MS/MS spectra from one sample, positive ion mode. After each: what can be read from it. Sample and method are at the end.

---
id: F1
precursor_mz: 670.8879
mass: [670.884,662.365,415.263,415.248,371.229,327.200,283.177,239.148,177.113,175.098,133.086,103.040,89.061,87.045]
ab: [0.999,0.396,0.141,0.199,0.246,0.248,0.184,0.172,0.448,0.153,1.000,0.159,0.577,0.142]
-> Small ions: 103.040 C4H7O3+, 89.061 C4H9O2+, 87.045 C4H7O2+. No formula scored well. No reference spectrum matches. Retention time: 186 s.

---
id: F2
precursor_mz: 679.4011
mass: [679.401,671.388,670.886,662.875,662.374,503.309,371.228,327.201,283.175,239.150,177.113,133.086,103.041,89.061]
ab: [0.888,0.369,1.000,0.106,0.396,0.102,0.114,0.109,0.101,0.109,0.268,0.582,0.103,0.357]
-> Small ions: 89.061 C4H9O2+. No formula scored well. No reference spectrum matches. Retention time: 185 s.

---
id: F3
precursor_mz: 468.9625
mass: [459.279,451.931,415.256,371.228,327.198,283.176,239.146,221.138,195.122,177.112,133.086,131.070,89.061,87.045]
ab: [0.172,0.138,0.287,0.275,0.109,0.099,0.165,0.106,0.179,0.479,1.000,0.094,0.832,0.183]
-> Small ions: 89.061 C4H9O2+, 87.045 C4H7O2+. No formula scored well. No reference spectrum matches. Retention time: 186 s.

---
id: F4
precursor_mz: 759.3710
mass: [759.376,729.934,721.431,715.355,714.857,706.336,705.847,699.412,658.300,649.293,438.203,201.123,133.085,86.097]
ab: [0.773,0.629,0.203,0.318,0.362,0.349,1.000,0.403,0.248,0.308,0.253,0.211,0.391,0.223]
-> Small ions: 86.097 C5H12N+. No formula scored well. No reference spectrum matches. Retention time: 183 s.

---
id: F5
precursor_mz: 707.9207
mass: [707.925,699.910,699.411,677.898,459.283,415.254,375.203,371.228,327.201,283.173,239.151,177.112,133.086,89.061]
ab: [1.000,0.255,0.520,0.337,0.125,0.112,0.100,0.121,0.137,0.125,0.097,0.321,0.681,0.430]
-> Small ions: 89.061 C4H9O2+. No formula scored well. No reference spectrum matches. Retention time: 184 s.

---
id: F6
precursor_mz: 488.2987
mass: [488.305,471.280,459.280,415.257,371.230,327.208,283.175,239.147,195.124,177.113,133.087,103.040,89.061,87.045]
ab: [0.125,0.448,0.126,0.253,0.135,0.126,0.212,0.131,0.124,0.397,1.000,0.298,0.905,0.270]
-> Small ions: 89.061 C4H9O2+, 87.045 C4H7O2+. No formula scored well. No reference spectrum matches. Retention time: 188 s.

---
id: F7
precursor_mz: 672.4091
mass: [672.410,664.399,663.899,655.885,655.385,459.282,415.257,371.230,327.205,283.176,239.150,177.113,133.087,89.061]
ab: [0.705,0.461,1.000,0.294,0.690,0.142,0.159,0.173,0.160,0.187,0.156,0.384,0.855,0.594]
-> Losses from the precursor: NH3 to 655.385. Small ions: 89.061 C4H9O2+. No formula scored well. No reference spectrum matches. Retention time: 184 s.

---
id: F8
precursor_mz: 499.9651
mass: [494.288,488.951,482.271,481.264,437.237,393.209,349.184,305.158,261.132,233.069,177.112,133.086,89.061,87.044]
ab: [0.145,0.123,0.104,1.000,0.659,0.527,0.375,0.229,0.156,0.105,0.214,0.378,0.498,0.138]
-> Small ions: 89.061 C4H9O2+, 87.044 C4H7O2+. No formula scored well. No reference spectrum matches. Retention time: 186 s.

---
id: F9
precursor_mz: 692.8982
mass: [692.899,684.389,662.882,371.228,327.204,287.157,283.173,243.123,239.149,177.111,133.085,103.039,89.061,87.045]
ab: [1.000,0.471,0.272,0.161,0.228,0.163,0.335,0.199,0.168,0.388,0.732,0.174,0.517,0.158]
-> Small ions: 103.039 C4H7O3+, 89.061 C4H9O2+, 87.045 C4H7O2+. No formula scored well. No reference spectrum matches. Retention time: 183 s.

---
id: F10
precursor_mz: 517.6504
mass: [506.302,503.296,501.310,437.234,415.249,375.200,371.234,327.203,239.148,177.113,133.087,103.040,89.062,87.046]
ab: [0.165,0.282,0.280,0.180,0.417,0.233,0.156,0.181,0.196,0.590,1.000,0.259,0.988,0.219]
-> Small ions: 103.040 C4H7O3+, 87.046 C4H7O2+. No formula scored well. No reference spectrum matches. Retention time: 188 s.

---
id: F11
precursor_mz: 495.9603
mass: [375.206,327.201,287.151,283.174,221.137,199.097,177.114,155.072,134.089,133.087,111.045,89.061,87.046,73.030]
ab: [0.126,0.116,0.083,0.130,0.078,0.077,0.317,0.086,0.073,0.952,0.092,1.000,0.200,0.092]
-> Small ions: 89.061 C4H9O2+, 87.046 C4H7O2+. No formula scored well. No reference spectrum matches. Retention time: 189 s.

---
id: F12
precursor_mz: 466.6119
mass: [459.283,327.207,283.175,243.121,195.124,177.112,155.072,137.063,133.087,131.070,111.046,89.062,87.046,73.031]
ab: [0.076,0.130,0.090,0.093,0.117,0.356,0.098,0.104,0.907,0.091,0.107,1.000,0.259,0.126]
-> Small ions: 111.046 C6H7O2+, 87.046 C4H7O2+. No formula scored well. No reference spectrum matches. Retention time: 187 s.

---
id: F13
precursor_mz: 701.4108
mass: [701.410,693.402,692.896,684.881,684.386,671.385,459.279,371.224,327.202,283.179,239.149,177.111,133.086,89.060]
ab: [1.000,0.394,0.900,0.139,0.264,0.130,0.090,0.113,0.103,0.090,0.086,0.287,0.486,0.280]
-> Losses from the precursor: NH3 to 684.386. Small ions: 89.060 C4H9O2+. No formula scored well. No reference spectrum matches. Retention time: 183 s.

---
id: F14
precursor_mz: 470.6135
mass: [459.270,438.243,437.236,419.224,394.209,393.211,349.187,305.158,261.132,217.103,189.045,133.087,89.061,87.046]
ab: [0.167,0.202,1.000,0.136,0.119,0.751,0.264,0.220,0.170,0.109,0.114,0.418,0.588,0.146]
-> Small ions: 89.061 C4H9O2+, 87.046 C4H7O2+. No formula scored well. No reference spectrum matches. Retention time: 186 s.

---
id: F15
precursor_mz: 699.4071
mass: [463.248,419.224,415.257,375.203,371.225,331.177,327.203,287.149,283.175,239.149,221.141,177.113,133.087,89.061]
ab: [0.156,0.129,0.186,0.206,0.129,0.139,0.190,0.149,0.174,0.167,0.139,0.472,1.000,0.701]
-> Small ions: 89.061 C4H9O2+. Candidate ion formulas, none certain: C40H59O10+, score 0.27; C38H60NaO10+, score 0.10. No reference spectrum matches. Retention time: 184 s.

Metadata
Organism or sample type: Homo sapiens
MS platform: Q-Tof Premier
Study design: Serum metabolomics of human samples analysed by LC-MS on a Q-Tof Premier.
Sample: material: serum; method: Q-Tof Premier
Data set: serum metabolomics
MassIVE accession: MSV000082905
